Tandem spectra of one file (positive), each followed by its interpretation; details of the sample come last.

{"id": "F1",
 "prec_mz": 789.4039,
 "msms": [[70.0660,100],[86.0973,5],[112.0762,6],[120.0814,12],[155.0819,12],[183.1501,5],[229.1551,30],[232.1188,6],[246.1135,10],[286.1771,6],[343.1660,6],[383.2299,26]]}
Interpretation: Small ions: 155.0819 C7H11N2O2+, 120.0814 C8H10N+, 112.0762 C6H10NO+. tR 685 s.

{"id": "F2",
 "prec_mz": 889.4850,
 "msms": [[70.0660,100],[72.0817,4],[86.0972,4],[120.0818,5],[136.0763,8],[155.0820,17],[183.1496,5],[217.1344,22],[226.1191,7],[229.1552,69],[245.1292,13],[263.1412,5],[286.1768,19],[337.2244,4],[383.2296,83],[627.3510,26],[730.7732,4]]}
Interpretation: Tentatively CCC(C)C(NC(=O)C1CCCN1C(=O)CNC(=O)C1CCCN1C(=O)C(Cc1ccccc1)NC(=O)C1CCCN1C(=O)C(Cc1ccc(O)cc1)NC(=O)C(N)C(C)C)C(=O)O or a related isomer (C46H64N8O10, [M+H]+). Class: Carboxylic acids and derivatives. Confidence 0.52. tR 685 s.
Peaks:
70.0660 = C4H8N+
72.0817 = C4H10N+
86.0972 = C5H12N+
120.0818 = C8H10N+
136.0763 = C8H10NO+
155.0820 = C7H11N2O2+
183.1496 = C10H19N2O+
217.1344 = C13H17N2O+
226.1191 = C10H16N3O3+
229.1552 = C11H21N2O3+
245.1292 = C14H17N2O2+
286.1768 = C13H24N3O4+
337.2244 = C17H29N4O3+
Chance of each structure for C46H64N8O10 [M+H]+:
CCC(C)C(NC(=O)C1CCCN1C(=O)CNC(=O)C1CCCN1C(=O)C(Cc1ccccc1)NC(=O)C1CCCN1C(=O)C(Cc1ccc(O)cc1)NC(=O)C(N)C(C)C)C(=O)O, p=23%
CCC(C)C(NC(=O)C1CCCN1C(=O)CNC(=O)C1CCCN1C(=O)C(Cc1ccccc1)NC(=O)C1CCCN1C(=O)C(NC(=O)C(N)Cc1ccc(O)cc1)C(C)C)C(=O)O (in silico), p=3%
not listed, p=74%

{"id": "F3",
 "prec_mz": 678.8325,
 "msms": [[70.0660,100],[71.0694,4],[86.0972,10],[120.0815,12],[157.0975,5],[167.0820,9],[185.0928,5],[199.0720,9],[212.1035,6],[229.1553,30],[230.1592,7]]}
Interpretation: Small ions: 167.0820 C8H11N2O2+, 120.0815 C8H10N+, 86.0972 C5H12N+. tR 685 s.

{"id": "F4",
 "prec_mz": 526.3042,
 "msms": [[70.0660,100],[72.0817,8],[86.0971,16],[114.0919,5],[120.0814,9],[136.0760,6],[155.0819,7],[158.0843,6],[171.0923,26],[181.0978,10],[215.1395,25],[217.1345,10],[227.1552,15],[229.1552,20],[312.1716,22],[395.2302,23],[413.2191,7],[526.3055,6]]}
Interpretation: Small ions: 171.0923 C11H11N2+, 155.0819 C7H11N2O2+, 136.0760 C8H10NO+, 120.0814 C8H10N+, 114.0919 C6H12NO+, 86.0971 C5H12N+. Often a marker: 86.0971 (leucine or isoleucine immonium); isomers are possible. tR 686 s.

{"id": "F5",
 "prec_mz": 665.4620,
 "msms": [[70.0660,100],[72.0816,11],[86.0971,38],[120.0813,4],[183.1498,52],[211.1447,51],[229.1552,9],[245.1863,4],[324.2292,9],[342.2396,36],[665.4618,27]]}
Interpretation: Ion formula probably C34H61N6O7+. Class: Carboxylic acids and derivatives. Confidence 0.82. tR 687 s.
Peaks:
70.0660 = C4H8N+
72.0816 = C4H10N+
86.0971 = C5H12N+
120.0813 = C8H10N+
183.1498 = C10H19N2O+
211.1447 = C11H19N2O2+
229.1552 = C11H21N2O3+
245.1863 = C12H25N2O3+
324.2292 = C17H30N3O3+
342.2396 = C17H32N3O4+
665.4618 = C34H61N6O7+ (precursor)

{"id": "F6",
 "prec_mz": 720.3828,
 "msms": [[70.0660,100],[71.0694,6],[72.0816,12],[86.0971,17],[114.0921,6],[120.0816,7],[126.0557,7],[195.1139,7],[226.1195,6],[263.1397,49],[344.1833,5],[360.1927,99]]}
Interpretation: Ion formula probably C35H54N5O11+. Confidence 0.78. tR 687 s.
Peaks:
70.0660 = C4H8N+
72.0816 = C4H10N+
86.0971 = C5H12N+
114.0921 = C6H12NO+
120.0816 = C8H10N+
126.0557 = C6H8NO2+
195.1139 = C10H15N2O2+
226.1195 = C10H16N3O3+
263.1397 = C14H19N2O3+
344.1833 = C15H26N3O6+
360.1927 = C19H26N3O4+

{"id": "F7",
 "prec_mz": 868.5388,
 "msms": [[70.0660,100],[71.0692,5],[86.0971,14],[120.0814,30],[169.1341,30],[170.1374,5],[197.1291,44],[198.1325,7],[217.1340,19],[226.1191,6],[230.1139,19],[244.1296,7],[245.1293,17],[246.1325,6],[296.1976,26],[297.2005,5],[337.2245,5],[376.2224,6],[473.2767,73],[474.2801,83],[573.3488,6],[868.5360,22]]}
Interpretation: Small ions: 169.1341 C9H17N2O+, 120.0814 C8H10N+, 86.0971 C5H12N+. Often a marker: 120.0814 (phenylalanine immonium); isomers are possible. tR 687 s.

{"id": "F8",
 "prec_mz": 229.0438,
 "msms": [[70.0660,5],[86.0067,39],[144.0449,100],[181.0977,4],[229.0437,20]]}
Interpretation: Likely Indothiazinone, O=C(c1nccs1)c1c[nH]c2ccccc12 (C12H8N2OS, [M+H]+). Class: Indoles and derivatives. Confidence 0.80. tR 688 s.
Peaks:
86.0067 = C3H4NS+ loss of C9H5NO
144.0449 = C9H6NO+ loss of C3H3NS
229.0437 = C12H9N2OS+ (precursor)
Chance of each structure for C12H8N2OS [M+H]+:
Indothiazinone, O=C(c1nccs1)c1c[nH]c2ccccc12, p=80%
not listed, p=20%

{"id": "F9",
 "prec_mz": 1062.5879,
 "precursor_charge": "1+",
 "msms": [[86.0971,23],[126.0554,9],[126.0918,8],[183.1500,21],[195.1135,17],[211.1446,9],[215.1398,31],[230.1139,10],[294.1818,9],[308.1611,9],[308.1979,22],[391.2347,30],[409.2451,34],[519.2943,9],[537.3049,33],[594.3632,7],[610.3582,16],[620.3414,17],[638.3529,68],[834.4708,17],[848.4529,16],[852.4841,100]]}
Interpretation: Small ions: 126.0918 C7H12NO+, 126.0554 C6H8NO2+, 86.0971 C5H12N+. Often a marker: 86.0971 (leucine or isoleucine immonium); isomers are possible. tR 688 s.

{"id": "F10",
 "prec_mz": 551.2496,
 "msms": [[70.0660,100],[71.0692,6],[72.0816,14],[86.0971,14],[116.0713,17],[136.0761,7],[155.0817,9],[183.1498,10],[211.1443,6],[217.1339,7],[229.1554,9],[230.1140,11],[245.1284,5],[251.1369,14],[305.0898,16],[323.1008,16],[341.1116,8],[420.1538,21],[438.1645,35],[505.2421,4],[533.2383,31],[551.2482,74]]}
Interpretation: Likely formula C27H36N4O7 ([M+Na]+, ion C27H36N4NaO7+). A better scan would help confirm this. Confidence 0.80. tR 689 s.
Peaks:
70.0660 = C4H8N+
72.0816 = C4H10N+
86.0971 = C5H12N+
116.0713 = C5H10NO2+
136.0761 = C8H10NO+
155.0817 = C7H11N2O2+
183.1498 = C10H19N2O+
211.1443 = C11H19N2O2+
217.1339 = C13H17N2O+
229.1554 = C11H21N2O3+
230.1140 = C9H16N3O4+
245.1284 = C14H17N2O2+
341.1116 = C16H18N2NaO5+
420.1538 = C21H23N3NaO5+ loss of C6H13NO2
438.1645 = C21H25N3NaO6+ loss of C6H11NO
533.2383 = C27H34N4NaO6+ loss of H2O
551.2482 = C27H36N4NaO7+ (precursor)

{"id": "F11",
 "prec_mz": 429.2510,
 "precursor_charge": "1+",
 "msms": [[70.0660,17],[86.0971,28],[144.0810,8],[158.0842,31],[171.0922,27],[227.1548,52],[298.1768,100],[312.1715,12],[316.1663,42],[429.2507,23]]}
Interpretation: Likely formula C23H32N4O4 ([M+H]+, ion C23H33N4O4+). Confidence 0.82. tR 689 s.
Peaks:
70.0660 = C4H8N+
86.0971 = C5H12N+
144.0810 = C10H10N+
158.0842 = C10H10N2+•
171.0922 = C11H11N2+
227.1548 = C15H19N2+
298.1768 = C14H24N3O4+ loss of C9H9N
312.1715 = C18H22N3O2+ loss of C5H11NO2
316.1663 = C17H22N3O3+ loss of C6H11NO
429.2507 = C23H33N4O4+ (precursor)

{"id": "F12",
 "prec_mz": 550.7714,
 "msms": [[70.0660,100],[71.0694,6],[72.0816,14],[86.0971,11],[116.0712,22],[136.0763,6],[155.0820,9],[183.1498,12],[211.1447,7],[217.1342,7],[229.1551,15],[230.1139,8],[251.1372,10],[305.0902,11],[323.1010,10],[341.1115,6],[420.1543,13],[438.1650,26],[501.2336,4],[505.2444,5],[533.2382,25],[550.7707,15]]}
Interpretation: Small ions: 155.0820 C7H11N2O2+, 136.0763 C8H10NO+, 116.0712 C5H10NO2+, 86.0971 C5H12N+. tR 690 s.

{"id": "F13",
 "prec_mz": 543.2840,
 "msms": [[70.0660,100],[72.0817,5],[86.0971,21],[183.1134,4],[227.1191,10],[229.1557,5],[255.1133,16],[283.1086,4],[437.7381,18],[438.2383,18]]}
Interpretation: Ion formula probably C28H39N4O7+. Confidence 0.62. tR 690 s.
Peaks:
70.0660 = C4H8N+
72.0817 = C4H10N+
86.0971 = C5H12N+
183.1134 = C9H15N2O2+
227.1191 = C14H15N2O+
229.1557 = C11H21N2O3+
255.1133 = C15H15N2O2+
283.1086 = C16H15N2O3+
438.2383 = C22H34N2O7+•

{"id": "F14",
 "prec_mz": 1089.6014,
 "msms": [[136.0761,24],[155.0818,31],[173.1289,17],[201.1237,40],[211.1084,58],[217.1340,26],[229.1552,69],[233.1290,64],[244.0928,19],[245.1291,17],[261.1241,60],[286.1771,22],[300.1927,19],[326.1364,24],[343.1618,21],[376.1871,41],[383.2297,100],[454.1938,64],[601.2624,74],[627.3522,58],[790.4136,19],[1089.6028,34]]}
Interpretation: Tentatively CCC(C)C(NC(=O)C1CCCN1C(=O)CNC(=O)C1CCCN1C(=O)C(Cc1ccccc1)NC(=O)C1CCCN1C(=O)C(Cc1ccc(O)cc1)NC(=O)C(NC(=O)C(CC(C)C)NC(=O)C(N)CO)C(C)C)C(=O)O or a related isomer (C55H80N10O13, [M+H]+). Confidence 0.51. tR 690 s.
Peaks:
136.0761 = C8H10NO+
155.0818 = C7H11N2O2+
173.1289 = C8H17N2O2+
201.1237 = C9H17N2O3+
211.1084 = C10H15N2O3+
217.1340 = C13H17N2O+
229.1552 = C11H21N2O3+
233.1290 = C13H17N2O2+
245.1291 = C14H17N2O2+
261.1241 = C14H17N2O3+
286.1771 = C13H24N3O4+
300.1927 = C14H26N3O4+
1089.6028 = C55H81N10O13+ (precursor)

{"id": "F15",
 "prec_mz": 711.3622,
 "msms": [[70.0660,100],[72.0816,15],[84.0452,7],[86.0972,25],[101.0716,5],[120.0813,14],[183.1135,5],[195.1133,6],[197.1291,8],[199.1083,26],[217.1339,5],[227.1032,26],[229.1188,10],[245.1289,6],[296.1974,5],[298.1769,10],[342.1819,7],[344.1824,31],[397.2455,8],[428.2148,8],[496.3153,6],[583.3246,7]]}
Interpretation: Small ions: 120.0813 C8H10N+, 101.0716 C4H9N2O+, 86.0972 C5H12N+, 84.0452 C4H6NO+. Often a marker: 86.0972 (leucine or isoleucine immonium); isomers are possible. tR 691 s.

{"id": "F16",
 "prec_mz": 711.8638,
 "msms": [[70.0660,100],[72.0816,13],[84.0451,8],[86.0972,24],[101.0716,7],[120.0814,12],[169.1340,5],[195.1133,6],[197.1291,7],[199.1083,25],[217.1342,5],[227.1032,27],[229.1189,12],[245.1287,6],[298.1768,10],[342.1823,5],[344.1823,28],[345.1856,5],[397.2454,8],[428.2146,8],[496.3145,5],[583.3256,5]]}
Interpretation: Small ions: 169.1340 C9H17N2O+, 120.0814 C8H10N+, 101.0716 C4H9N2O+, 86.0972 C5H12N+, 84.0451 C4H6NO+. Often a marker: 86.0972 (leucine or isoleucine immonium); isomers are possible. tR 691 s.

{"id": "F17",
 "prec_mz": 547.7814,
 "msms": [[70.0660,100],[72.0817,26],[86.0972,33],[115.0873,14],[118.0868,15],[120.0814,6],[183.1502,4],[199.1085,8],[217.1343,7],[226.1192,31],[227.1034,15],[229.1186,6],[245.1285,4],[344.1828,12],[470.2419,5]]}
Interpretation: Small ions: 120.0814 C8H10N+, 118.0868 C5H12NO2+, 115.0873 C5H11N2O+, 86.0972 C5H12N+. Often a marker: 86.0972 (leucine or isoleucine immonium); isomers are possible. tR 691 s.

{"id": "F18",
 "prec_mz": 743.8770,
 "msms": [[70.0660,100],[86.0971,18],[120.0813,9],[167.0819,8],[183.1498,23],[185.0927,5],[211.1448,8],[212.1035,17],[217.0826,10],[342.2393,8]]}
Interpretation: Small ions: 167.0819 C8H11N2O2+, 120.0813 C8H10N+, 86.0971 C5H12N+. Often a marker: 86.0971 (leucine or isoleucine immonium); isomers are possible. tR 692 s.

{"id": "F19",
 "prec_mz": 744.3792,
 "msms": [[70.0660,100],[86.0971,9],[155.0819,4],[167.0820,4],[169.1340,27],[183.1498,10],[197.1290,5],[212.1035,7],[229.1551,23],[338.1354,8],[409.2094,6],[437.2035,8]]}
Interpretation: Small ions: 169.1340 C9H17N2O+, 86.0971 C5H12N+. tR 692 s.

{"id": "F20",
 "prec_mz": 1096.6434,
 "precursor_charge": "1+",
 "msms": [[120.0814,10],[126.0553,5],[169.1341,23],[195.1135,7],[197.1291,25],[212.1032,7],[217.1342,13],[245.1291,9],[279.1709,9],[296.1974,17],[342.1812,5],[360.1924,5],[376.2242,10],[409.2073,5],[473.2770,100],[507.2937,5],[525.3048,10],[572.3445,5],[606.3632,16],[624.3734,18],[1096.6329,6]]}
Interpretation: Ion formula probably C54H86N11O13+. Confidence 0.57. tR 692 s.
Peaks:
120.0814 = C8H10N+
126.0553 = C6H8NO2+
169.1341 = C9H17N2O+
195.1135 = C10H15N2O2+
197.1291 = C10H17N2O2+
212.1032 = C9H14N3O3+
217.1342 = C13H17N2O+
245.1291 = C14H17N2O2+
279.1709 = C15H23N2O3+
296.1974 = C15H26N3O3+
360.1924 = C19H26N3O4+
376.2242 = C20H30N3O4+
1096.6329 = C54H86N11O13+ (precursor)

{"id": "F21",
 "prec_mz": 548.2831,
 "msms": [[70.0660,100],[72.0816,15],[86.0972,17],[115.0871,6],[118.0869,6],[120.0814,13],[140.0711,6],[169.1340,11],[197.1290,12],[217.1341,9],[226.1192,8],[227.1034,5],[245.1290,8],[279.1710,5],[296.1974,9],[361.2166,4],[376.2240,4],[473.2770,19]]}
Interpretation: Small ions: 169.1340 C9H17N2O+, 140.0711 C7H10NO2+, 120.0814 C8H10N+, 118.0869 C5H12NO2+, 115.0871 C5H11N2O+, 86.0972 C5H12N+. Often a marker: 86.0972 (leucine or isoleucine immonium); isomers are possible. tR 692 s.

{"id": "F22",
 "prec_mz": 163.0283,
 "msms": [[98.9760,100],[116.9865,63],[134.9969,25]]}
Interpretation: Reads as inorganic or metal-containing ion. Confidence 0.80. tR 693 s.

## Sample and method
Sample origin: Pseudomonas frederiksbergensis
MS platform: Q Exactive
Preparation in this study: Strains cultured, extracted and analyzed by LC-MS/MS on a Q Exactive.
Strain: OS210
Title: Tiny Earth JGI strains Batch 1
